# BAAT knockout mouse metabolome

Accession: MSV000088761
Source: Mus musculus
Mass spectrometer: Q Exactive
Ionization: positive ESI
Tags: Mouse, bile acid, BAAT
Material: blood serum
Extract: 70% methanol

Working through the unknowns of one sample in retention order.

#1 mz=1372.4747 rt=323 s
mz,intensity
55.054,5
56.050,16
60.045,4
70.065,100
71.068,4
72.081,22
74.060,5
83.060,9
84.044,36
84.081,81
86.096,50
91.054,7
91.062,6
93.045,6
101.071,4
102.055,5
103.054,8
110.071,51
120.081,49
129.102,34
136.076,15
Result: Fragments with one fitting formula: 136.076 C8H10NO+, 129.102 C6H13N2O+, 120.081 C8H10N+, 110.071 C5H8N3+, 103.054 C8H7+, 102.055 C4H8NO2+, 93.045 C5H5N2+, 91.054 C7H7+, 86.096 C5H12N+, 84.081 C5H10N+, 84.044 C4H6NO+, 83.060 C4H7N2+, 72.081 C4H10N+, 70.065 C4H8N+, 56.050 C3H6N+, 55.054 C4H7+. No formula scored well. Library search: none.

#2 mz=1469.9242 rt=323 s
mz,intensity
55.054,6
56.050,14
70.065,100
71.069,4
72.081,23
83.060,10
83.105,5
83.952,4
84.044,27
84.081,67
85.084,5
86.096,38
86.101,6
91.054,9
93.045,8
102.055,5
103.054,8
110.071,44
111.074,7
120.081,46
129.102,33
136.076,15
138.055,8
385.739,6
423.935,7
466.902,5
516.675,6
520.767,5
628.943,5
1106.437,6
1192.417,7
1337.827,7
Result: Fragments with one fitting formula: 138.055 C7H8NO2+, 136.076 C8H10NO+, 129.102 C6H13N2O+, 120.081 C8H10N+, 110.071 C5H8N3+, 103.054 C8H7+, 93.045 C5H5N2+, 91.054 C7H7+, 86.096 C5H12N+, 84.081 C5H10N+, 84.044 C4H6NO+, 83.060 C4H7N2+, 72.081 C4H10N+, 70.065 C4H8N+, 56.050 C3H6N+, 55.054 C4H7+. No formula scored well. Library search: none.

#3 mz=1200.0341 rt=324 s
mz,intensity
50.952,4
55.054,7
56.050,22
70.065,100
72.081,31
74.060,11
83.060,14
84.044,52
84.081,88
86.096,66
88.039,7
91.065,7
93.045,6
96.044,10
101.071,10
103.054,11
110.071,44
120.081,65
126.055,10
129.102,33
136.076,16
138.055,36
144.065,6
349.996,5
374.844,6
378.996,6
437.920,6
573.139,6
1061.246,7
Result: Fragments with one fitting formula: 138.055 C7H8NO2+, 136.076 C8H10NO+, 129.102 C6H13N2O+, 126.055 C6H8NO2+, 120.081 C8H10N+, 110.071 C5H8N3+, 103.054 C8H7+, 101.071 C4H9N2O+, 96.044 C5H6NO+, 93.045 C5H5N2+, 88.039 C3H6NO2+, 86.096 C5H12N+, 84.081 C5H10N+, 84.044 C4H6NO+, 83.060 C4H7N2+, 74.060 C3H8NO+, 72.081 C4H10N+, 70.065 C4H8N+, 56.050 C3H6N+, 55.054 C4H7+. No formula scored well. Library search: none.

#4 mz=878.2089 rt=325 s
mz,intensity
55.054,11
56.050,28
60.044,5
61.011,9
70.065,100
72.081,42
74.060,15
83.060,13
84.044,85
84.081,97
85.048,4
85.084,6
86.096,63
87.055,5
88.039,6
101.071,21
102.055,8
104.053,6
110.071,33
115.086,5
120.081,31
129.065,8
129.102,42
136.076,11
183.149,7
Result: Fragments with one fitting formula: 136.076 C8H10NO+, 129.102 C6H13N2O+, 129.065 C5H9N2O2+, 120.081 C8H10N+, 110.071 C5H8N3+, 102.055 C4H8NO2+, 101.071 C4H9N2O+, 88.039 C3H6NO2+, 87.055 C3H7N2O+, 86.096 C5H12N+, 84.081 C5H10N+, 84.044 C4H6NO+, 83.060 C4H7N2+, 74.060 C3H8NO+, 72.081 C4H10N+, 70.065 C4H8N+, 56.050 C3H6N+, 55.054 C4H7+. No formula scored well. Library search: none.

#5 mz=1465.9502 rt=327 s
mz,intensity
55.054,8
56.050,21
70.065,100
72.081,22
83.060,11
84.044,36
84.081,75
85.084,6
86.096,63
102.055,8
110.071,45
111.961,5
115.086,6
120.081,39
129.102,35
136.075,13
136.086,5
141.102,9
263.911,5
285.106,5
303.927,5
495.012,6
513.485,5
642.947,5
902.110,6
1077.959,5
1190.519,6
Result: Fragments with one fitting formula: 141.102 C7H13N2O+, 136.075 C8H10NO+, 129.102 C6H13N2O+, 120.081 C8H10N+, 115.086 C5H11N2O+, 110.071 C5H8N3+, 102.055 C4H8NO2+, 86.096 C5H12N+, 84.081 C5H10N+, 84.044 C4H6NO+, 83.060 C4H7N2+, 72.081 C4H10N+, 70.065 C4H8N+, 56.050 C3H6N+, 55.054 C4H7+. No formula scored well. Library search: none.

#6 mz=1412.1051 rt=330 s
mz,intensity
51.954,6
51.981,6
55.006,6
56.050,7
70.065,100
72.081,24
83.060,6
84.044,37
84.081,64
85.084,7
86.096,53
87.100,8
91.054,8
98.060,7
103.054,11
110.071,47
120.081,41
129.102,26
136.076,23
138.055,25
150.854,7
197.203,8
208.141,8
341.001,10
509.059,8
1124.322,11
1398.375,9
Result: Fragments with one fitting formula: 138.055 C7H8NO2+, 136.076 C8H10NO+, 129.102 C6H13N2O+, 120.081 C8H10N+, 110.071 C5H8N3+, 103.054 C8H7+, 98.060 C5H8NO+, 91.054 C7H7+, 86.096 C5H12N+, 84.081 C5H10N+, 84.044 C4H6NO+, 83.060 C4H7N2+, 72.081 C4H10N+, 70.065 C4H8N+, 56.050 C3H6N+. No formula scored well. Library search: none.

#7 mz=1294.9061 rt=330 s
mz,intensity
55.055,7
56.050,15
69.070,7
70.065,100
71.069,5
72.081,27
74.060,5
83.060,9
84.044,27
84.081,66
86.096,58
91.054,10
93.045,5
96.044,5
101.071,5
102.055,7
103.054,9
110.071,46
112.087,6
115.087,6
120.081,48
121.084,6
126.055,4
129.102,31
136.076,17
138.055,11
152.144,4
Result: Fragments with one fitting formula: 138.055 C7H8NO2+, 136.076 C8H10NO+, 129.102 C6H13N2O+, 120.081 C8H10N+, 115.087 C5H11N2O+, 110.071 C5H8N3+, 103.054 C8H7+, 102.055 C4H8NO2+, 96.044 C5H6NO+, 93.045 C5H5N2+, 91.054 C7H7+, 86.096 C5H12N+, 84.081 C5H10N+, 84.044 C4H6NO+, 83.060 C4H7N2+, 74.060 C3H8NO+, 72.081 C4H10N+, 70.065 C4H8N+, 69.070 C5H9+, 56.050 C3H6N+, 55.055 C4H7+. No formula scored well. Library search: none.

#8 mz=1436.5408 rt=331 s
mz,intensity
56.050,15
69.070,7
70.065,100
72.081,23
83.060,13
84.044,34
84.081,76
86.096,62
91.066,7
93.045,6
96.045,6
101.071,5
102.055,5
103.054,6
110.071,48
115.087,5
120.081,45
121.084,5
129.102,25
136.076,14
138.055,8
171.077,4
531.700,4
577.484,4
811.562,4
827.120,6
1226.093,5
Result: Fragments with one fitting formula: 138.055 C7H8NO2+, 136.076 C8H10NO+, 129.102 C6H13N2O+, 120.081 C8H10N+, 115.087 C5H11N2O+, 110.071 C5H8N3+, 103.054 C8H7+, 102.055 C4H8NO2+, 101.071 C4H9N2O+, 96.045 C5H6NO+, 93.045 C5H5N2+, 86.096 C5H12N+, 84.081 C5H10N+, 84.044 C4H6NO+, 83.060 C4H7N2+, 72.081 C4H10N+, 70.065 C4H8N+, 69.070 C5H9+, 56.050 C3H6N+. No formula scored well. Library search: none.

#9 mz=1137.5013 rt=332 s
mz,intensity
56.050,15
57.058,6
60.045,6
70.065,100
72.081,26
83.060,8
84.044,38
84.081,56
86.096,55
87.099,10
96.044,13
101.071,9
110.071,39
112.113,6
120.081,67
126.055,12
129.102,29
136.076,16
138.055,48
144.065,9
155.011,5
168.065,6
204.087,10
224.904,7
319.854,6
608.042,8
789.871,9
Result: Fragments with one fitting formula: 144.065 C6H10NO3+, 138.055 C7H8NO2+, 136.076 C8H10NO+, 129.102 C6H13N2O+, 126.055 C6H8NO2+, 120.081 C8H10N+, 110.071 C5H8N3+, 101.071 C4H9N2O+, 96.044 C5H6NO+, 86.096 C5H12N+, 84.081 C5H10N+, 84.044 C4H6NO+, 83.060 C4H7N2+, 72.081 C4H10N+, 70.065 C4H8N+, 60.045 C2H6NO+, 56.050 C3H6N+. No formula scored well. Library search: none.

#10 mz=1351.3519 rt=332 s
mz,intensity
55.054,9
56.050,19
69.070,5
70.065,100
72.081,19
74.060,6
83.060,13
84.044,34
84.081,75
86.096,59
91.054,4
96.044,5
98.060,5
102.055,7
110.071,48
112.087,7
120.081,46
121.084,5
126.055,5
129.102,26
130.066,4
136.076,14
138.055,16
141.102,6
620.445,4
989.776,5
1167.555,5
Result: Fragments with one fitting formula: 141.102 C7H13N2O+, 138.055 C7H8NO2+, 136.076 C8H10NO+, 129.102 C6H13N2O+, 120.081 C8H10N+, 112.087 C5H10N3+, 110.071 C5H8N3+, 102.055 C4H8NO2+, 96.044 C5H6NO+, 86.096 C5H12N+, 84.081 C5H10N+, 84.044 C4H6NO+, 83.060 C4H7N2+, 74.060 C3H8NO+, 72.081 C4H10N+, 70.065 C4H8N+, 56.050 C3H6N+, 55.054 C4H7+. No formula scored well. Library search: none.

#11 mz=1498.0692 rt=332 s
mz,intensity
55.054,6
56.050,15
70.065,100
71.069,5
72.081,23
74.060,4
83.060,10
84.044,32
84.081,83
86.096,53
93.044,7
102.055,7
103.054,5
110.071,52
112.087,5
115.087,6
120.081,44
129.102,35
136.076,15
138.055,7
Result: Fragments with one fitting formula: 138.055 C7H8NO2+, 136.076 C8H10NO+, 129.102 C6H13N2O+, 120.081 C8H10N+, 115.087 C5H11N2O+, 110.071 C5H8N3+, 102.055 C4H8NO2+, 93.044 C5H5N2+, 86.096 C5H12N+, 84.081 C5H10N+, 84.044 C4H6NO+, 83.060 C4H7N2+, 72.081 C4H10N+, 70.065 C4H8N+, 56.050 C3H6N+, 55.054 C4H7+. No formula scored well. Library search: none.

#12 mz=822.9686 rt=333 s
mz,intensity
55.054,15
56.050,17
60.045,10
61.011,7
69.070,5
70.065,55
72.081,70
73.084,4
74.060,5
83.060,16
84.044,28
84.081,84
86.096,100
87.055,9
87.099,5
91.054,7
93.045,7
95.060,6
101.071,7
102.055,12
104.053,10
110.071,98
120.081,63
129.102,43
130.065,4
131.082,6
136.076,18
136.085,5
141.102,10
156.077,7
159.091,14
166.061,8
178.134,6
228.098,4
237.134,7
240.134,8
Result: Fragments with one fitting formula: 159.091 C10H11N2+, 156.077 C6H10N3O2+, 141.102 C7H13N2O+, 136.076 C8H10NO+, 129.102 C6H13N2O+, 120.081 C8H10N+, 110.071 C5H8N3+, 102.055 C4H8NO2+, 101.071 C4H9N2O+, 95.060 C5H7N2+, 93.045 C5H5N2+, 91.054 C7H7+, 87.055 C3H7N2O+, 86.096 C5H12N+, 84.081 C5H10N+, 84.044 C4H6NO+, 83.060 C4H7N2+, 74.060 C3H8NO+, 72.081 C4H10N+, 70.065 C4H8N+, 69.070 C5H9+, 60.045 C2H6NO+, 56.050 C3H6N+, 55.054 C4H7+. No formula scored well. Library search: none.

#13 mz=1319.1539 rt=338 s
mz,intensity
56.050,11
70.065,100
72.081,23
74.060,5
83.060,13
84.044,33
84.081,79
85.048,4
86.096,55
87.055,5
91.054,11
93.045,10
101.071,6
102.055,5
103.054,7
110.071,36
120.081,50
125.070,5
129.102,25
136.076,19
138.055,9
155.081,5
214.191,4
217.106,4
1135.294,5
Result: Fragments with one fitting formula: 138.055 C7H8NO2+, 136.076 C8H10NO+, 129.102 C6H13N2O+, 120.081 C8H10N+, 110.071 C5H8N3+, 103.054 C8H7+, 101.071 C4H9N2O+, 93.045 C5H5N2+, 91.054 C7H7+, 86.096 C5H12N+, 84.081 C5H10N+, 84.044 C4H6NO+, 83.060 C4H7N2+, 74.060 C3H8NO+, 72.081 C4H10N+, 70.065 C4H8N+, 56.050 C3H6N+. No formula scored well. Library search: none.

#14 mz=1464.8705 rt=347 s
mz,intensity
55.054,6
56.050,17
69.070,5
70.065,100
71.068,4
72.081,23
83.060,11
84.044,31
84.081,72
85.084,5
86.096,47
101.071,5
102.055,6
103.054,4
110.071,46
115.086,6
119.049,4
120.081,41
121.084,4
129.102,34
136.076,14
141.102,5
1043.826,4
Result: Fragments with one fitting formula: 136.076 C8H10NO+, 129.102 C6H13N2O+, 120.081 C8H10N+, 115.086 C5H11N2O+, 110.071 C5H8N3+, 102.055 C4H8NO2+, 86.096 C5H12N+, 84.081 C5H10N+, 84.044 C4H6NO+, 83.060 C4H7N2+, 72.081 C4H10N+, 70.065 C4H8N+, 56.050 C3H6N+, 55.054 C4H7+. No formula scored well. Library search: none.

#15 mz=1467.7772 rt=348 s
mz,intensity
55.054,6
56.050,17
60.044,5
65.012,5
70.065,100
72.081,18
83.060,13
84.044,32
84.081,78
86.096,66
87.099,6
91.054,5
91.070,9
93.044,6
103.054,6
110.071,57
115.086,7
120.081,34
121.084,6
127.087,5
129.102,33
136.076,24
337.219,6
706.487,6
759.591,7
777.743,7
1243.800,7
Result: Fragments with one fitting formula: 136.076 C8H10NO+, 129.102 C6H13N2O+, 127.087 C6H11N2O+, 120.081 C8H10N+, 115.086 C5H11N2O+, 110.071 C5H8N3+, 103.054 C8H7+, 93.044 C5H5N2+, 86.096 C5H12N+, 84.081 C5H10N+, 84.044 C4H6NO+, 83.060 C4H7N2+, 72.081 C4H10N+, 70.065 C4H8N+, 56.050 C3H6N+, 55.054 C4H7+. No formula scored well. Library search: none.

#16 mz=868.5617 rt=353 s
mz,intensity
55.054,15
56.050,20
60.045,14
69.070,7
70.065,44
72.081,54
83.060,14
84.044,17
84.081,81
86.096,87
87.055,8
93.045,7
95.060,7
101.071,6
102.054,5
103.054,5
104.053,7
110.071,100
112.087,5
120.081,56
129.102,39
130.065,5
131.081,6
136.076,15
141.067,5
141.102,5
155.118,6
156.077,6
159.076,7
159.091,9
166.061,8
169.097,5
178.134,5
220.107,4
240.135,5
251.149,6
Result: Fragments with one fitting formula: 169.097 C8H13N2O2+, 159.091 C10H11N2+, 159.076 C6H11N2O3+, 156.077 C6H10N3O2+, 155.118 C8H15N2O+, 136.076 C8H10NO+, 131.081 C5H11N2O2+, 130.065 C9H8N+, 129.102 C6H13N2O+, 120.081 C8H10N+, 110.071 C5H8N3+, 103.054 C8H7+, 101.071 C4H9N2O+, 95.060 C5H7N2+, 93.045 C5H5N2+, 87.055 C3H7N2O+, 86.096 C5H12N+, 84.081 C5H10N+, 84.044 C4H6NO+, 83.060 C4H7N2+, 72.081 C4H10N+, 70.065 C4H8N+, 69.070 C5H9+, 60.045 C2H6NO+, 56.050 C3H6N+, 55.054 C4H7+. No formula scored well. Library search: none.
